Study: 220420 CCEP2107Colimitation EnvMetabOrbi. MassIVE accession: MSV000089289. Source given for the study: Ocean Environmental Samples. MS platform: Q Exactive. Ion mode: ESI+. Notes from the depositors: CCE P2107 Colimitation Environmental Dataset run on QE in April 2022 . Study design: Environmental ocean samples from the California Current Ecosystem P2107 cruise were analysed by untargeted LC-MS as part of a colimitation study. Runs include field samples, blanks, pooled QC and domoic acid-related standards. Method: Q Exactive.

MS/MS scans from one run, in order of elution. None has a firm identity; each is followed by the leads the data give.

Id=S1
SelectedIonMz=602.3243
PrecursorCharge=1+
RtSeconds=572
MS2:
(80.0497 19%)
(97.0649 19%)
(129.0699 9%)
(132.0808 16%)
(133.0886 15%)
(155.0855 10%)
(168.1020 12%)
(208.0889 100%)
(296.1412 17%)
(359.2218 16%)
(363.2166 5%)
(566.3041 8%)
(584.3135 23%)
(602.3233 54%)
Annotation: Candidate ion formulas, none certain: C33H49NO7P+ (score 0.89, explains 100%). Top candidate: [M+H]+ of C33H48NO7P. Neutral losses: H2O to 584.3135. Fragments with one fitting formula: 132.0808 C9H10N+, 97.0649 C6H9O+, 80.0497 C5H6N+.

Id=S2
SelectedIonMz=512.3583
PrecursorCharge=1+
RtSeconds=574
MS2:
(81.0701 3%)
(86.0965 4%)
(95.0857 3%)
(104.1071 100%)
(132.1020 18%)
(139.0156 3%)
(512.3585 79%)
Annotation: Likely LDGCC 18:3, CCC=CCC=CCC=CCCCCCCCC(=O)OCC(O)COC(OCC[N+](C)(C)C)C(=O)[O-] or a close isomer (C28H49NO7, [M+H]+). Likely class: Fatty Acyls. Estimated probability 0.72.
Ranked candidates for C28H49NO7 [M+H]+: 72% LDGCC 18:3, CCC=CCC=CCC=CCCCCCCCC(=O)OCC(O)COC(OCC[N+](C)(C)C)C(=O)[O-]; 28% none of these

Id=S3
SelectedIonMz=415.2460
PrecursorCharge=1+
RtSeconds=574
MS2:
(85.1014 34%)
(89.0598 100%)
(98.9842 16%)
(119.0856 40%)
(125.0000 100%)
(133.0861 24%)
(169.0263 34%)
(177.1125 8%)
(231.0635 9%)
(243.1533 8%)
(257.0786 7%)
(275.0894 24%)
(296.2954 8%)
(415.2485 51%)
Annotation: Candidate ion formulas, none certain: C18H40O8P+ (score 0.19, explains 93%). Fragments with one fitting formula: 119.0856 C9H11+, 89.0598 C4H9O2+, 85.1014 C6H13+. Often a marker: 89.0598 (polyethylene glycol unit); isomers are possible.

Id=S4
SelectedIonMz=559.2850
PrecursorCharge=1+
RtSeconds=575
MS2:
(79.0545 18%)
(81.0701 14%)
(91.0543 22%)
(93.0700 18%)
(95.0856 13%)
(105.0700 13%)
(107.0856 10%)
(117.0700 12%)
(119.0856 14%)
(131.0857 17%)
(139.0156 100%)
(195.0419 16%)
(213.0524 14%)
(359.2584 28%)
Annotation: Ion formula probably C28H48O7PS+. Estimated probability 0.85.

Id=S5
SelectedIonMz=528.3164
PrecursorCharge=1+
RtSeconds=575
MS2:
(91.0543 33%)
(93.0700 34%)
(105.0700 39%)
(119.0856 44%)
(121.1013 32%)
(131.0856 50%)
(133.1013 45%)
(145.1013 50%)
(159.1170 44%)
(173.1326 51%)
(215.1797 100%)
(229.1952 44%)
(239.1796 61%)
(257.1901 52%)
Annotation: Ion formula probably C27H46NO9+. Estimated probability 0.60.

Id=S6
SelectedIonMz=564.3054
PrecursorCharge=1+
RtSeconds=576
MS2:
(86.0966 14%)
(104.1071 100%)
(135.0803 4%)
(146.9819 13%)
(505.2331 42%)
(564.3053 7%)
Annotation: Probably LPC 20:5, C28H48NO7P, as [M+Na]+. Estimated probability 0.72.

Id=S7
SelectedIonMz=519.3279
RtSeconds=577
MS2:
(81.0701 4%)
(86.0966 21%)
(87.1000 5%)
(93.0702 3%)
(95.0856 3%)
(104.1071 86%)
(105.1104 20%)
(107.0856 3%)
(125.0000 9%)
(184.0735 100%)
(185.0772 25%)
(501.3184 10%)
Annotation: Ion formula probably C26H49NO7P+. The selected precursor is its M+1 isotope peak. Estimated probability 0.61.

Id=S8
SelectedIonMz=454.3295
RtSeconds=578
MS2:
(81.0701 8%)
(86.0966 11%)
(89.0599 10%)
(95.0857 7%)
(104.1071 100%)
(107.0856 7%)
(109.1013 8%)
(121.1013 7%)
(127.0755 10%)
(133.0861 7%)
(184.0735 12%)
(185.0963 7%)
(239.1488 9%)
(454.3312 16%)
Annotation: Tentatively the lipid LPC O-14:0 (C22H48NO6P, [M+H]+). Estimated probability 0.68.

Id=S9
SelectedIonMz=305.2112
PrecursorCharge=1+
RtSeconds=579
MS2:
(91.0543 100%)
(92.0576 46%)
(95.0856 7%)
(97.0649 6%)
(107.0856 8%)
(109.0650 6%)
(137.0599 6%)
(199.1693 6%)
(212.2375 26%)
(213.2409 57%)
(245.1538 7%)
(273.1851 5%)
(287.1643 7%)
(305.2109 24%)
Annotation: Ion formula C19H29O3+; adduct and structure open.

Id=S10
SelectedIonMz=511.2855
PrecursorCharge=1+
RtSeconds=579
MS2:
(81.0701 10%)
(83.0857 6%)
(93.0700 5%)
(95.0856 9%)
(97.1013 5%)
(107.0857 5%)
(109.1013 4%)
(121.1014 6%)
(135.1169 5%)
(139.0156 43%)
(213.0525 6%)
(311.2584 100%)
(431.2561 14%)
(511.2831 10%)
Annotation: Fragments with one fitting formula: 121.1014 C9H13+, 95.0856 C7H11+, 81.0701 C6H9+.

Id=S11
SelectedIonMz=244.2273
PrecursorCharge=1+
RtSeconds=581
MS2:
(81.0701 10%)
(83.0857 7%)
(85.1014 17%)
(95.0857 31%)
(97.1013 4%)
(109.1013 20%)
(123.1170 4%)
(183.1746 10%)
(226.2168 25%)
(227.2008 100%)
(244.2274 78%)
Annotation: [M+H]+ of C14H29NO2; a weak lead is N-lauroylethanolamine, CCCCCCCCCCCC(=O)NCCO or something close to it. Likely class: Organonitrogen compounds. Estimated probability 0.52.
Ranked candidates for C14H29NO2 [M+H]+: 52% N-lauroylethanolamine, CCCCCCCCCCCC(=O)NCCO; 11% N-(3-hydroxypropyl)undecanamide, CCCCCCCCCCC(=O)NCCCO; 5% 2-aminoethyl dodecanoate, CCCCCCCCCCCC(=O)OCCN; 32% none of these

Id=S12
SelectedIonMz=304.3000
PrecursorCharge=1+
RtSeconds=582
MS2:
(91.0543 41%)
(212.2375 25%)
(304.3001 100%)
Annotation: Benzododecinium, CCCCCCCCCCCC[N+](C)(C)Cc1ccccc1 or a close isomer (C21H38N, [M]+). Estimated probability 0.97.
Ranked candidates for C21H38N [M]+: 97% Benzododecinium, CCCCCCCCCCCC[N+](C)(C)Cc1ccccc1; 3% none of these

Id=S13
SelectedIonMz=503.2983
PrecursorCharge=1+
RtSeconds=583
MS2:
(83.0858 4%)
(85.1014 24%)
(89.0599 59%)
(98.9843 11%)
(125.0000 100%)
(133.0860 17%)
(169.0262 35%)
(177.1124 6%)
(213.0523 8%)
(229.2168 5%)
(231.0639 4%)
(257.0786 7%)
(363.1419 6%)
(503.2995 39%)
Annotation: [M+H]+ of C22H47O10P; a weak lead is CCCCCCCCCCOCCOCCOCCOCCOCCOCCOP(=O)(O)O or something close to it. Estimated probability 0.55.
Ranked candidates for C22H47O10P [M+H]+: 55% CCCCCCCCCCOCCOCCOCCOCCOCCOCCOP(=O)(O)O; 45% none of these

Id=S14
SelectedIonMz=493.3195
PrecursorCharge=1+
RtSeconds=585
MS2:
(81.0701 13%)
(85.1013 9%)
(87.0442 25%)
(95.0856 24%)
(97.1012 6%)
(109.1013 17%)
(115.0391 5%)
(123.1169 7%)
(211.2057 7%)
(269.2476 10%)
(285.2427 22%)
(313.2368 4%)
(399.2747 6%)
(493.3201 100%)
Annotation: Candidate ion formulas, none certain: C25H49O7S+ (score 0.83, explains 100%). Top candidate: [M+H]+ of C25H48O7S. Fragments with one fitting formula: 109.1013 C8H13+, 95.0856 C7H11+, 87.0442 C4H7O2+.

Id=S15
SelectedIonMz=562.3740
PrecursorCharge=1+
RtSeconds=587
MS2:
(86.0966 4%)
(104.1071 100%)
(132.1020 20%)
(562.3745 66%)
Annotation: Ion formula probably C32H52NO7+. Estimated probability 0.85.

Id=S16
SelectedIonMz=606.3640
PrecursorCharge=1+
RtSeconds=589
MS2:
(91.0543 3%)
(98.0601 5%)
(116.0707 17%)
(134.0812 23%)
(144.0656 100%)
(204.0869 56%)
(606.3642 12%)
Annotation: Candidate ion formulas, none certain: C33H52NO9+ (score 0.87, explains 100%). Fragments with one fitting formula: 144.0656 C6H10NO3+, 134.0812 C5H12NO3+, 116.0707 C5H10NO2+.

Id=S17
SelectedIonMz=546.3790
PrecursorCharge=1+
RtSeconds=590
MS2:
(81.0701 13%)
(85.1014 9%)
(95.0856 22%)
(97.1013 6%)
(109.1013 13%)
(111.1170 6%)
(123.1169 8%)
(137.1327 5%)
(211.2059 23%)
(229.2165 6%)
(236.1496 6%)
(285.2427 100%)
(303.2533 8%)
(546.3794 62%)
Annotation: Ion formula C32H52NO6+; adduct and structure open. This scan alone may not settle the call. Estimated probability 0.95.

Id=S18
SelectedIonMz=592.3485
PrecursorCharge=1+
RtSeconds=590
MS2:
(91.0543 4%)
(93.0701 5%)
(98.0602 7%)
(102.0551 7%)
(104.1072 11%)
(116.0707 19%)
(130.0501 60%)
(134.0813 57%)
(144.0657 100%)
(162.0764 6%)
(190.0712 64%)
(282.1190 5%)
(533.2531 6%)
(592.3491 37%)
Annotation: Ion formula probably C32H50NO9+. This scan alone may not settle the call. Estimated probability 0.79.

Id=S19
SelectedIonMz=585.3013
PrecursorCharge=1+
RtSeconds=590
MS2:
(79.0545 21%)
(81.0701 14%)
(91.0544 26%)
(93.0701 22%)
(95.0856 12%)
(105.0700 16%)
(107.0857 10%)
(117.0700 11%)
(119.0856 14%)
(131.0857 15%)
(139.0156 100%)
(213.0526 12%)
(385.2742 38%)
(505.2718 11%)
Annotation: Fragments with one fitting formula: 93.0701 C7H9+, 91.0544 C7H7+, 79.0545 C6H7+. Often a marker: 91.0544 (benzyl or tropylium); isomers are possible.

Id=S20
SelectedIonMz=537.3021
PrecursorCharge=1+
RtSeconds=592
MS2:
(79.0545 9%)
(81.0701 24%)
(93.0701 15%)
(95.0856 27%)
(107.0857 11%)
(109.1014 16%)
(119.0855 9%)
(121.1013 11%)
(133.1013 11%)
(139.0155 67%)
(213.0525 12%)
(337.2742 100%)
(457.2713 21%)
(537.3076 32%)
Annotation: Fragments with one fitting formula: 109.1014 C8H13+, 95.0856 C7H11+, 81.0701 C6H9+.

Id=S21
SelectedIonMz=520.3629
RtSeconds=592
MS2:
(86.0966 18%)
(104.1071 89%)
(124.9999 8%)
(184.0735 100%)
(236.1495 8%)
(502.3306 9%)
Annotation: Candidate ion formulas, none certain: C30H50NO6+ (score 0.82, explains 92%). Fragments with one fitting formula: 104.1071 C5H14NO+, 86.0966 C5H12N+. Often a marker: 104.1071 (choline); isomers are possible.

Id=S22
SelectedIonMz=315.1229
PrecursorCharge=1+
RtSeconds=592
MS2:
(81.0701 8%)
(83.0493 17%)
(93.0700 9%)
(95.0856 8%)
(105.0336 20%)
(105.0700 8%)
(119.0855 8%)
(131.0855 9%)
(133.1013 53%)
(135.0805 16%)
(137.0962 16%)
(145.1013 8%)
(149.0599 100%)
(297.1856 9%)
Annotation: Likely Diethylene glycol dibenzoate, O=C(OCCOCCOC(=O)c1ccccc1)c1ccccc1 or a close isomer (C18H18O5, [M+H]+). Estimated probability 0.74.
Ranked candidates for C18H18O5 [M+H]+: 29% Diethylene glycol dibenzoate, O=C(OCCOCCOC(=O)c1ccccc1)c1ccccc1; 71% none of these

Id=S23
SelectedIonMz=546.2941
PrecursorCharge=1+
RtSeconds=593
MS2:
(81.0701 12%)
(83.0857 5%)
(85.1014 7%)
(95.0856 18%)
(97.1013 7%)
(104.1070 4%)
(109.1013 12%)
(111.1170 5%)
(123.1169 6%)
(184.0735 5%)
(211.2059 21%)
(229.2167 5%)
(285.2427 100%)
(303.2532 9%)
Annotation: Tentatively the lipid SQMG 14:0 (C23H44O11S, [M+NH4]+). Estimated probability 0.65.

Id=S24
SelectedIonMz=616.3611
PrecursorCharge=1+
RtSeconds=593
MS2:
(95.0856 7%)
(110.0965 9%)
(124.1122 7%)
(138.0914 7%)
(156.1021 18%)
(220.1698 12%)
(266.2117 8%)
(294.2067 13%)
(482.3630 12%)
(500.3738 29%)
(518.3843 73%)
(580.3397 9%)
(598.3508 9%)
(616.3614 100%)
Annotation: Candidate ion formulas, none certain: C33H55KNO7+ (score 0.23, explains 100%). Neutral losses: H2O to 598.3508, 2 H2O to 580.3397, H3PO4 to 518.3843. Fragments with one fitting formula: 156.1021 C8H14NO2+, 124.1122 C8H14N+, 110.0965 C7H12N+.

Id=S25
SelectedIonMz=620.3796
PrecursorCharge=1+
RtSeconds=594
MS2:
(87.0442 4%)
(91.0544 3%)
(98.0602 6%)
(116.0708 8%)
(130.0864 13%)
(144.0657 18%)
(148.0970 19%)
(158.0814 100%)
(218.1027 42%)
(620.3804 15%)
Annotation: Candidate ion formulas, none certain: C34H54NO9+ (score 0.81, explains 100%). Fragments with one fitting formula: 158.0814 C7H12NO3+, 148.0970 C6H14NO3+, 144.0657 C6H10NO3+.

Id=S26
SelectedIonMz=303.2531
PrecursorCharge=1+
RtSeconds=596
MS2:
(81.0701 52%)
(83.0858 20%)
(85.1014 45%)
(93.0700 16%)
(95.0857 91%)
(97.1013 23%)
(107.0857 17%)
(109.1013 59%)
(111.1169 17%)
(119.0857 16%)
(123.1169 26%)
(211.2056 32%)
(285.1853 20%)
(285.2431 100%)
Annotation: Tentatively the lipid MG 14:0 (C17H34O4, [M+H]+). Estimated probability 0.63.

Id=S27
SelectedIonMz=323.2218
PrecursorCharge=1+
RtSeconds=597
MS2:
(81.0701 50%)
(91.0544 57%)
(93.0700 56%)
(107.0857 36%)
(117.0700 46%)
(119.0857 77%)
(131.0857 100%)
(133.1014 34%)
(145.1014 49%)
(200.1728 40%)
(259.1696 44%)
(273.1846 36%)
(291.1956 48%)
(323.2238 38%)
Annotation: Tentatively the lipid FA 18:4;O2 methyl ester (C19H30O4, [M+H]+). Estimated probability 0.53.

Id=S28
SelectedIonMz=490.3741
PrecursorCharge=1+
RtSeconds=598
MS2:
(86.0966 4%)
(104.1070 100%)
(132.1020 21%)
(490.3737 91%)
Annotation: Likely LDGCC 16:0, CCCCCCCCCCCCCCCC(=O)OCC(O)COC(OCC[N+](C)(C)C)C(=O)[O-] or a close isomer (C26H51NO7, [M+H]+). Estimated probability 0.84.
Ranked candidates for C26H51NO7 [M+H]+: 84% LDGCC 16:0, CCCCCCCCCCCCCCCC(=O)OCC(O)COC(OCC[N+](C)(C)C)C(=O)[O-]; 16% none of these

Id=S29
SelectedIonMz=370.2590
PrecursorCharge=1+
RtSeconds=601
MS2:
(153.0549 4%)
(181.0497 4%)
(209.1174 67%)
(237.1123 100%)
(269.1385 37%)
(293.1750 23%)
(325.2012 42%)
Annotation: Ion formula probably C20H36NO5+. Estimated probability 0.58.
